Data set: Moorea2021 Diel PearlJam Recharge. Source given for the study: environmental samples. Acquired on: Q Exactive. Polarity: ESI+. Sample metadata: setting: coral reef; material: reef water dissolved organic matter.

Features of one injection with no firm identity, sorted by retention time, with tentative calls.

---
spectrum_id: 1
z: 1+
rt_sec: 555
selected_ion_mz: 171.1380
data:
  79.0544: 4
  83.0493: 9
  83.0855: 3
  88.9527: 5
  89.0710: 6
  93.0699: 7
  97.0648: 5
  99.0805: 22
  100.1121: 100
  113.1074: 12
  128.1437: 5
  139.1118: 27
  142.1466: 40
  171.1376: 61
Likely formula C10H18O2 ([M+H]+, ion C10H19O2+). Some main peaks are unassigned, so the spectrum may be mixed.

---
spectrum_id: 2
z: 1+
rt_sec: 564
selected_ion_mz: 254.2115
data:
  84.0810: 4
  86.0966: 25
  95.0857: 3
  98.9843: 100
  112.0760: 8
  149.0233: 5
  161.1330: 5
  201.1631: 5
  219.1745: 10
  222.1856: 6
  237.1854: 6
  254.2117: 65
Best ion formula, uncertain: C15H28NO2+. Some main peaks are unassigned, so the spectrum may be mixed.

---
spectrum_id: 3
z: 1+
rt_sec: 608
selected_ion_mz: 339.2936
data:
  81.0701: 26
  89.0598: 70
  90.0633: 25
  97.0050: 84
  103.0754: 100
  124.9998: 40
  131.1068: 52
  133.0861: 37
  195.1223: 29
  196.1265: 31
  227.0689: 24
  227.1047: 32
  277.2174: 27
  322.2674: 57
Mass differences fit NH3 to 322.2674. Small ions: 133.0861 C6H13O3+, 131.1068 C7H15O2+, 103.0754 C5H11O2+, 89.0598 C4H9O2+, 81.0701 C6H9+.
